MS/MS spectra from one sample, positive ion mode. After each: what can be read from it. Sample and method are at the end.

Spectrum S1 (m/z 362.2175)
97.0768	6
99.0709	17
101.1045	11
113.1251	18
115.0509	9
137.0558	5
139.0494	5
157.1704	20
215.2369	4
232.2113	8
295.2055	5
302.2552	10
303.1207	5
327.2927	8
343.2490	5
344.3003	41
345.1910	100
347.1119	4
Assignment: The ion is C17H32NO7+. A better scan would help confirm this. Observed at 13.5 min.

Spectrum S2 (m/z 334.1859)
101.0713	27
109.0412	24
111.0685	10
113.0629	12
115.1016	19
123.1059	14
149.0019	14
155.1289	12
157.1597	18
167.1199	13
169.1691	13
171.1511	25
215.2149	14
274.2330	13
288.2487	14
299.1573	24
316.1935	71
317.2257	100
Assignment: Small ions: 155.1289 C7H15N4+, 101.0713 C4H9N2O+. Observed at 13.5 min.

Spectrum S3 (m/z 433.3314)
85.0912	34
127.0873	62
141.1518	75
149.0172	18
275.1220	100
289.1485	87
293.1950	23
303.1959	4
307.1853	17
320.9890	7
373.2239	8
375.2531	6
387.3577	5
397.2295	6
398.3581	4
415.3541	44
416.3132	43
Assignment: Ion formula probably C27H45O4+. A better scan would help confirm this. Much of the strong signal is not assigned to this ion. Observed at 15.1 min.

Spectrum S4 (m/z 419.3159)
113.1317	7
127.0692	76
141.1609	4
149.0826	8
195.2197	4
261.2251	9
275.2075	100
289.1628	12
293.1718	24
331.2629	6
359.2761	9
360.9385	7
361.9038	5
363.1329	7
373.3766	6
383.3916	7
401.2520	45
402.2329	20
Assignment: Ion formula probably C26H43O4+. A better scan would help confirm this. Much of the strong signal is not assigned to this ion. Observed at 13.8 min.

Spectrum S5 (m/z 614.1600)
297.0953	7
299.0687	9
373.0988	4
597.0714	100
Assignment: Likely siloxane background ion. A better scan would help confirm this. Estimated probability 0.93. Observed at 14.5 min.

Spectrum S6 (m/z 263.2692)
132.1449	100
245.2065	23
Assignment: Ion formula probably C14H35N2O2+. A better scan would help confirm this. Much of the strong signal is not assigned to this ion. Observed at 13.8 min.

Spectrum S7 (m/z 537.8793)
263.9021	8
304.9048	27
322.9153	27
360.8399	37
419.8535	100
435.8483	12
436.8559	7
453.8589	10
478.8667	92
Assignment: Likely inorganic or metal-containing ion. Estimated probability 0.80. Observed at 14.9 min.

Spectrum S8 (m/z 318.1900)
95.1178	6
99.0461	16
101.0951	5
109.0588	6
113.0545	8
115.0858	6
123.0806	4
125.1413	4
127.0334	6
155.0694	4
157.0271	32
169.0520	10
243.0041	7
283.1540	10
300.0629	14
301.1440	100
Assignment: The ion is C15H28NO6+. A better scan would help confirm this. Much of the strong signal is not assigned to this ion. Observed at 14.8 min.

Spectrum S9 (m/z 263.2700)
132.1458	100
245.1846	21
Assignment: Ion formula probably C14H35N2O2+. A better scan would help confirm this. Much of the strong signal is not assigned to this ion. Observed at 15.0 min.

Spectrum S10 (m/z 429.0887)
341.0455	100	C14H6F5N4O+ (loss of C3H5FN2)
359.0038	14
Assignment: Ion formula probably C17H11F6N6O+. Estimated probability 0.72. Observed at 14.0 min.

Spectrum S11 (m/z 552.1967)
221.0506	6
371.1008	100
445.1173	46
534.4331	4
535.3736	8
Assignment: Likely siloxane background ion. A better scan would help confirm this. Estimated probability 0.93. Observed at 14.2 min.

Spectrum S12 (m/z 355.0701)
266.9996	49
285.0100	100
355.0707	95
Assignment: Likely siloxane background ion. Estimated probability 0.95. Observed at 14.2 min.

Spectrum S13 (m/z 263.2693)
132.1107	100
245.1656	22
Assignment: Ion formula probably C14H35N2O2+. A better scan would help confirm this. Much of the strong signal is not assigned to this ion. Observed at 14.4 min.

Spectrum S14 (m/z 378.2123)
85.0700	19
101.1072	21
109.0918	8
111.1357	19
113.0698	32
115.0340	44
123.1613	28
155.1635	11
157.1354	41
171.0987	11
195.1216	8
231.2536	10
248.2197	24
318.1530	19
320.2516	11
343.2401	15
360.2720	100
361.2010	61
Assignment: Ion formula probably C17H32NO8+. A better scan would help confirm this. Observed at 13.5 min.

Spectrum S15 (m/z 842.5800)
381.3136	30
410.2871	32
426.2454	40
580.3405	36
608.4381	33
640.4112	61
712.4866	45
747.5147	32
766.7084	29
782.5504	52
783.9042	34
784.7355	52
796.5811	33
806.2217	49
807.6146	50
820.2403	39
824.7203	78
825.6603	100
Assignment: Ion formula probably C50H76N5O6+. This ion alone may not settle the call. Observed at 14.7 min.

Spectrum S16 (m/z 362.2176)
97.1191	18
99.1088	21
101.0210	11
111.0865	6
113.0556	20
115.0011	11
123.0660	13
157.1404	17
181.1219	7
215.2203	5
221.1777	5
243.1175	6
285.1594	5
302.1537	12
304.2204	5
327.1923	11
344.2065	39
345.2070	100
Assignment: Ion formula probably C17H32NO7+. A better scan would help confirm this. Observed at 14.9 min.

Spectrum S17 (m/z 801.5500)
203.1698	5
219.1992	100	C15H25N+•
728.3751	9
783.5825	10
784.5480	26	C48H72N4O5+•
Assignment: [M+NH4]+ of C48H69N3O6; a weak lead is Irganox 3114, CC(C)(C)c1cc(Cn2c(=O)n(Cc3cc(C(C)(C)C)c(O)c(C(C)(C)C)c3)c(=O)n(Cc3cc(C(C)(C)C)c(O)c(C(C)(C)C)c3)c2=O)cc(C(C)(C)C)c1O or something close to it. A better scan would help confirm this. Estimated probability 0.52. Observed at 14.5 min.
Possible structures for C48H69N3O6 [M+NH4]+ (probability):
- Irganox 3114, CC(C)(C)c1cc(Cn2c(=O)n(Cc3cc(C(C)(C)C)c(O)c(C(C)(C)C)c3)c(=O)n(Cc3cc(C(C)(C)C)c(O)c(C(C)(C)C)c3)c2=O)cc(C(C)(C)C)c1O, p=0.20
- not listed, p=0.80

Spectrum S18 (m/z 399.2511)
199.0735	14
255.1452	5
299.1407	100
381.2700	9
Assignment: The ion is C18H40O7P+. A better scan would help confirm this. Much of the strong signal is not assigned to this ion. Observed at 13.5 min.

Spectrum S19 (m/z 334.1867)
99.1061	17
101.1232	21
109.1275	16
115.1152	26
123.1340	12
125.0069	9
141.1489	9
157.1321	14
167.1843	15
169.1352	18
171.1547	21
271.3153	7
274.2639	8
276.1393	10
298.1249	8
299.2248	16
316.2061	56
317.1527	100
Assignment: Ion formula probably C15H28NO7+. A better scan would help confirm this. Observed at 14.1 min.

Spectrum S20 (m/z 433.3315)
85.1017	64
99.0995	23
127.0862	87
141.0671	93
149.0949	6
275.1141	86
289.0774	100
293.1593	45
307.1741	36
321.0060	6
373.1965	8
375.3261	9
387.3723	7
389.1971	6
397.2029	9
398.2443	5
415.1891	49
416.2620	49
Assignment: Small ions: 127.0862 C6H11N2O+, 85.1017 C6H13+. Observed at 14.4 min.

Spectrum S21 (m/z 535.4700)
95.0853	10	C7H11+
97.1009	6	C7H13+
107.0855	2	C8H11+
109.1011	12	C8H13+
111.1168	3	C8H15+
121.1012	8	C9H13+
123.1169	5	C9H15+
135.1170	7	C10H15+
137.1326	2	C10H17+
149.1328	2	C11H17+
191.1796	6	C14H23+
209.1901	12	C14H25O+
235.2424	1	C17H31+
253.2527	7	C17H33O+
320.9197	2
417.8576	5
476.8704	14
535.4720	100	C34H63O4+ precursor
Assignment: Ion formula probably C34H63O4+. A better scan would help confirm this. Estimated probability 0.70. Observed at 13.8 min.

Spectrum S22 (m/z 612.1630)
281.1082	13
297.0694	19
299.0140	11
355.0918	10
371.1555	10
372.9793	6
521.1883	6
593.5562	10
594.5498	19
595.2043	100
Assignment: Likely siloxane background ion. A better scan would help confirm this. Estimated probability 0.93. Observed at 14.5 min.

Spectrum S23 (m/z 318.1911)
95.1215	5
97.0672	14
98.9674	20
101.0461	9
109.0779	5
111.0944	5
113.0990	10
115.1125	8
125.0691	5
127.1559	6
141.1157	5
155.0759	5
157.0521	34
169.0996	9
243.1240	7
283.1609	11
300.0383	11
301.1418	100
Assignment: The ion is C15H28NO6+. A better scan would help confirm this. Much of the strong signal is not assigned to this ion. Observed at 13.6 min.

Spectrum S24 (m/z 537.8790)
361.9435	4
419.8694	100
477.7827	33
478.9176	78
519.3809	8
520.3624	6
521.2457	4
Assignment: Likely inorganic or metal-containing ion. Estimated probability 0.80. Observed at 14.0 min.

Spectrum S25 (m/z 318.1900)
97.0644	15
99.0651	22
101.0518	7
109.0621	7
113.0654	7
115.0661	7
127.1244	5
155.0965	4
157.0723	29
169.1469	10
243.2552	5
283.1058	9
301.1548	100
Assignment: The ion is C15H28NO6+. A better scan would help confirm this. Observed at 14.2 min.

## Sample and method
Source: Homo sapiens
MS platform: LTQ Velos ETD
Sample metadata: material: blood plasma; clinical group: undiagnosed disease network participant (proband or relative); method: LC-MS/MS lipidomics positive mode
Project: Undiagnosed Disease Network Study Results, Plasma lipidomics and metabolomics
